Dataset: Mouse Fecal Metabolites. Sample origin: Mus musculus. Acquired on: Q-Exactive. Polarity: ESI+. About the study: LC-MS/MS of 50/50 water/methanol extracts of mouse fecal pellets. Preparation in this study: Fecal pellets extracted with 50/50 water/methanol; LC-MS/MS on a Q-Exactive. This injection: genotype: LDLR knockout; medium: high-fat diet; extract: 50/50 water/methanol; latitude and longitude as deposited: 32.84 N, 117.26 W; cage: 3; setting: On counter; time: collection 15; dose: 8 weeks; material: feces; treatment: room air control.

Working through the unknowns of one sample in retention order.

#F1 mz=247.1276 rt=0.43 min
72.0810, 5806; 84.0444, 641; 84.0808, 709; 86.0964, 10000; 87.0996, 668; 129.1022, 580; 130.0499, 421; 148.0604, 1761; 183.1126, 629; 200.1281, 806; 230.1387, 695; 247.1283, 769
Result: Likely formula C10H18N2O5 ([M+H]+, ion C10H19N2O5+). Likely class: Carboxylic acids and derivatives. Confidence 0.98.
Ranked candidates for C10H18N2O5 [M+H]+: Ile-Asp, CCC(C)C(N)C(=O)NC(CC(=O)O)C(=O)O: 0.13; Leu-Asp, CC(C)CC(N)C(=O)NC(CC(=O)O)C(=O)O: 0.11; Asp-Ile, CCC(C)C(NC(=O)C(N)CC(=O)O)C(=O)O: 0.07; not listed: 0.69

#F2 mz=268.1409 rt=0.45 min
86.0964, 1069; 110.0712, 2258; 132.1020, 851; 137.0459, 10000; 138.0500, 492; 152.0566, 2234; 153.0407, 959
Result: Tentative composition C10H22NO7+. Another ion of the same compound would help confirm this.

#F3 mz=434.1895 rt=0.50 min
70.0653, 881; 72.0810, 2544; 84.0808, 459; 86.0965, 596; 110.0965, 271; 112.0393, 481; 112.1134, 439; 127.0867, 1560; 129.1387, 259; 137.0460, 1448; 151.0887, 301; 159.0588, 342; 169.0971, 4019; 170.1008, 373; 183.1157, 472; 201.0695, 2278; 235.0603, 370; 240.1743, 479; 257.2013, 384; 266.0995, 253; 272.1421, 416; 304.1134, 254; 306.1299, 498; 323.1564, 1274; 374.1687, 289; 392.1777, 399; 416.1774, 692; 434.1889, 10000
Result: Losses from the precursor: H2O to 416.1774. Likely formula C17H31N5O4S2 ([M+H]+, ion C17H32N5O4S2+). A better scan would help confirm this. Confidence 0.80.

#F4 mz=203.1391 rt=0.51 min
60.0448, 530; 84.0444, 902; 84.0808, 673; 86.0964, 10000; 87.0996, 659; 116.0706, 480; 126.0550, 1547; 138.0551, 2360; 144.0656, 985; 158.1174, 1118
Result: Losses from the precursor: CH3NO to 158.1174. Likely formula C9H18N2O3 ([M+H]+, ion C9H19N2O3+). Confidence 0.90.

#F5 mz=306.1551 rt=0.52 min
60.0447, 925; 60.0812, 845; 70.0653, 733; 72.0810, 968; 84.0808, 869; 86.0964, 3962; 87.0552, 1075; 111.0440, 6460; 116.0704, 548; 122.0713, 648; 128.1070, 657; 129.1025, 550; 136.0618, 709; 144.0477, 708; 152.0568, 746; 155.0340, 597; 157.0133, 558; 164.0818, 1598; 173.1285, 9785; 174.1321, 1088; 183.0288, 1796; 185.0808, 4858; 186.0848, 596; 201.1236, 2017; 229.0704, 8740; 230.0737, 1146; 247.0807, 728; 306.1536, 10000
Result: Tentative composition C13H24NO7+. A better scan would help confirm this. Confidence 0.79.

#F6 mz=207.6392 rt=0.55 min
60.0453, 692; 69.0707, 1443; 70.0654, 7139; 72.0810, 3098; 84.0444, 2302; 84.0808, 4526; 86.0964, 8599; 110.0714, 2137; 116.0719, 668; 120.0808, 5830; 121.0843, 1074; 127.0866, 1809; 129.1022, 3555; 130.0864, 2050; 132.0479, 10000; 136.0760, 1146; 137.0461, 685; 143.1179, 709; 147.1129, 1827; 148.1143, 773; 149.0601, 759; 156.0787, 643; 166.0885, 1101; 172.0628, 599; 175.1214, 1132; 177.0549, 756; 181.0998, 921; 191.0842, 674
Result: No formula scored well. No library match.

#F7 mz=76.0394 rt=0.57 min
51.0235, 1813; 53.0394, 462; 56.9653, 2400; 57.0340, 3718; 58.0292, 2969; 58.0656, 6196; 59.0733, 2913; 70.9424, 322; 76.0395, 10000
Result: Losses from the precursor: H2O to 58.0292. Composition C2H6NO2+; not identified further. Possibly formed in the source.

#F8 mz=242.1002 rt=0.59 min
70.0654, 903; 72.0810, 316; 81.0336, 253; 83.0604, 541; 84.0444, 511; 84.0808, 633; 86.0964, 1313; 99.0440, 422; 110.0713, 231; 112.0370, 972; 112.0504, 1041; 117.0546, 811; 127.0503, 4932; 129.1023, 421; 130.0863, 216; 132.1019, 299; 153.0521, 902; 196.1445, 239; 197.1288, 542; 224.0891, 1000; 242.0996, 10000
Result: Losses from the precursor: H2O to 224.0891. Composition C9H17NNaO5+; not identified further. Confidence 0.90.

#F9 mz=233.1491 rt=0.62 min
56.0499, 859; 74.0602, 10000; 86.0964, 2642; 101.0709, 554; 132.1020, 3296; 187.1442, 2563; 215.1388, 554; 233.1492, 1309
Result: Losses from the precursor: CH2O2 to 187.1442. Likely formula C10H20N2O4 ([M+H]+, ion C10H21N2O4+). Likely class: Carboxylic acids and derivatives. Confidence 0.99.
Ranked candidates for C10H20N2O4 [M+H]+: Threonylleucine, CC(C)CC(NC(=O)C(N)C(C)O)C(=O)O: 0.30; Thr-Ile, CCC(C)C(NC(=O)C(N)C(C)O)C(=O)O: 0.10; not listed: 0.60

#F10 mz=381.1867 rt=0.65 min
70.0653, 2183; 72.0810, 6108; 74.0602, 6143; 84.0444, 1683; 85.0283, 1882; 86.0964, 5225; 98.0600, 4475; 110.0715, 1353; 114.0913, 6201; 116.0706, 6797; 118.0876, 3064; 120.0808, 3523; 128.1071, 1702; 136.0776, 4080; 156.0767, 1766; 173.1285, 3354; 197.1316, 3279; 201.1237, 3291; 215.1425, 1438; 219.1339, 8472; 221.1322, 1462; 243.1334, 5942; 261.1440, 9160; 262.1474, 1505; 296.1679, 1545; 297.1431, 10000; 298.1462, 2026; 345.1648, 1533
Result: Losses from the precursor: 2 H2O to 345.1648, C6H10O5 to 219.1339, C6H12O6 to 201.1237. Likely formula C15H28N2O9 ([M+H]+, ion C15H29N2O9+). Confidence 0.84.

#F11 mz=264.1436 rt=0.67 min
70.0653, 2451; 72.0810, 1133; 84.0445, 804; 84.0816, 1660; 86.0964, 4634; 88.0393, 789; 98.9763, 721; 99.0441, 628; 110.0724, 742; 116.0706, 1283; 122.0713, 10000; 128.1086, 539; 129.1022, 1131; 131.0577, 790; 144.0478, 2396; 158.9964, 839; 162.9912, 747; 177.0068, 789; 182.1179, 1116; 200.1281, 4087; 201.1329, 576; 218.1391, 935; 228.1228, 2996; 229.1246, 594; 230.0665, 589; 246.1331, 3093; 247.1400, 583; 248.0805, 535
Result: Losses from the precursor: H2O to 246.1331, 2 H2O to 228.1228, CH2O2 + H2O to 200.1281. Tentative composition C11H22NO6+. Confidence 0.89.

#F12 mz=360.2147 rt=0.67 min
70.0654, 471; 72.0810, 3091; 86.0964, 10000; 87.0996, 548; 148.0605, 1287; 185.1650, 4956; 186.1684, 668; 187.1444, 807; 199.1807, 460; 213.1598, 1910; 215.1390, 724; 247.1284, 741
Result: Tentatively Leu-Val-Glu, CC(C)CC(N)C(=O)NC(C(=O)NC(CCC(=O)O)C(=O)O)C(C)C or a related isomer (C16H29N3O6, [M+H]+). Confidence 0.51.
Ranked candidates for C16H29N3O6 [M+H]+: Leu-Val-Glu, CC(C)CC(N)C(=O)NC(C(=O)NC(CCC(=O)O)C(=O)O)C(C)C: 0.08; Val-Leu-Glu, CC(C)CC(NC(=O)C(N)C(C)C)C(=O)NC(CCC(=O)O)C(=O)O: 0.06; not listed: 0.86

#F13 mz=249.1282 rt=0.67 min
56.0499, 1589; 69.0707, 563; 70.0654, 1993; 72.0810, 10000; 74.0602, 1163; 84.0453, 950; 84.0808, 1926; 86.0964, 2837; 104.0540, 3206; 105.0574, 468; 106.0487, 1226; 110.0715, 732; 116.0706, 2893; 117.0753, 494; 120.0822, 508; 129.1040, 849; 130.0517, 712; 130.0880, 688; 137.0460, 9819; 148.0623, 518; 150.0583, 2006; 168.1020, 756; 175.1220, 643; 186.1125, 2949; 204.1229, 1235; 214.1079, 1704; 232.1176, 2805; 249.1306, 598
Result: Tentatively CSCCC(NC(=O)C(N)C(C)C)C(=O)O or a related isomer (C10H20N2O3S, [M+H]+). Confidence 0.67.

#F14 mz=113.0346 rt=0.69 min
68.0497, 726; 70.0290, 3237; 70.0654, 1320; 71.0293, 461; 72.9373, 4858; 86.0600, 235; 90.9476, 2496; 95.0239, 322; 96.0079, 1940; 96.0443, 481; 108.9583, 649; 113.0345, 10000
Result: Losses from the precursor: NH3 to 96.0079, HNCO to 70.0290. [M+H]+ of C4H4N2O2, probably Uracil, O=c1cc[nH]c(=O)[nH]1.

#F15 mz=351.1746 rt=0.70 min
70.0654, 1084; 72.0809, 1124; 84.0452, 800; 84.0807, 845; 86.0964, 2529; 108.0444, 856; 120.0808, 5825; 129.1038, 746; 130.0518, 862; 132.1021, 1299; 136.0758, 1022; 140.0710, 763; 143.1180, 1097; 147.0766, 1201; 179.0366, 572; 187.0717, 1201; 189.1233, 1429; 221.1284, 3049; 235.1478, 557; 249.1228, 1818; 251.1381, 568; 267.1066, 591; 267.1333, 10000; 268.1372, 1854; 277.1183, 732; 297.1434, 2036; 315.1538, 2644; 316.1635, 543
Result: Losses from the precursor: 2 H2O to 315.1538, 3 H2O to 297.1434, C6H10O5 to 189.1233. Likely formula C14H26N2O8 ([M+H]+, ion C14H27N2O8+). Confidence 0.84.
Ranked candidates for C14H26N2O8 [M+H]+: CC(C)CC(NC(=O)CNCC(=O)C(O)C(O)C(O)CO)C(=O)O (in silico): 0.10; CCC(C)C(NC(=O)CNCC(=O)C(O)C(O)C(O)CO)C(=O)O (in silico): 0.03; not listed: 0.87

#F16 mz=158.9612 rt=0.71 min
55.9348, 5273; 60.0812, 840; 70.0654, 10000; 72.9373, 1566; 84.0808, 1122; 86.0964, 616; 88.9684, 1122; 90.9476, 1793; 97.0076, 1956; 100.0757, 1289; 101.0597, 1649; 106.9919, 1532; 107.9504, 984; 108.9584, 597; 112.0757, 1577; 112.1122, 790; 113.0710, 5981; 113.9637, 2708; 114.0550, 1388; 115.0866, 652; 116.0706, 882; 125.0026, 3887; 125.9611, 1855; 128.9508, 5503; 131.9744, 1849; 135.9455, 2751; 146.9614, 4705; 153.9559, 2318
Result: Reads as iron adduct ion (FeC3H5NO3+). Confidence 0.97.

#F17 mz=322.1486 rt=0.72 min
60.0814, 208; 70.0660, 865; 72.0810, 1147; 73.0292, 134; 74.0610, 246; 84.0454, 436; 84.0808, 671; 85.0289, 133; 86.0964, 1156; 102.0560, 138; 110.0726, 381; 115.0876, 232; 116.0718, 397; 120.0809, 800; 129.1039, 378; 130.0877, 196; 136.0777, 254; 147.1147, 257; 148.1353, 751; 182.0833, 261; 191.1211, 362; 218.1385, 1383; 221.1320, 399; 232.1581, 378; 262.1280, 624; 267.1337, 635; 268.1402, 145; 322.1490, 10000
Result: Losses from the precursor: C2H4O2 to 262.1280. Likely formula C13H24NO8 ([M]+, ion C13H24NO8+). Confidence 0.80.
Ranked candidates for C13H24NO8 [M]+: C[N+](C)(C)CCOCCOC(=O)CC(O)(CC(=O)O)C(=O)O (in silico): 0.15; not listed: 0.85

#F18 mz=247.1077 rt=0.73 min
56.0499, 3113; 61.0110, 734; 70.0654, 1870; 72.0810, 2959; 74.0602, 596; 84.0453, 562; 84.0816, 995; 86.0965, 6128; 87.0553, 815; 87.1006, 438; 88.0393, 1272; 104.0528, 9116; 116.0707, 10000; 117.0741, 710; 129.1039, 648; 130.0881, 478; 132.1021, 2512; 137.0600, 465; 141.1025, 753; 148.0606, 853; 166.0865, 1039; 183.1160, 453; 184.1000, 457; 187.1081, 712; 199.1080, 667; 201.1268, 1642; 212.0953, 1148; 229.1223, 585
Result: By mass alone: 88.0393 C3H6NO2+, 84.0816 C5H10N+, 72.0810 C4H10N+, 70.0654 C4H8N+, 56.0499 C3H6N+. No formula scored well. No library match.

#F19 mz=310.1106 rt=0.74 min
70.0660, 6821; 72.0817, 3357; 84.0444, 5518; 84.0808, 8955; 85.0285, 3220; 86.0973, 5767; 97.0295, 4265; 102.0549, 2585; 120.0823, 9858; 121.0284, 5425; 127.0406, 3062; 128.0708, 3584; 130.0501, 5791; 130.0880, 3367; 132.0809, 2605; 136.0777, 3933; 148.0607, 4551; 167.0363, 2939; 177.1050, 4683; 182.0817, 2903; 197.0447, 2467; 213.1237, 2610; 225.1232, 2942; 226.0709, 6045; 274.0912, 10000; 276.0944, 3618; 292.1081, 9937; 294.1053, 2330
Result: By mass alone: 130.0501 C5H8NO3+, 86.0973 C5H12N+, 84.0808 C5H10N+, 84.0444 C4H6NO+, 70.0660 C4H8N+. No formula scored well. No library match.
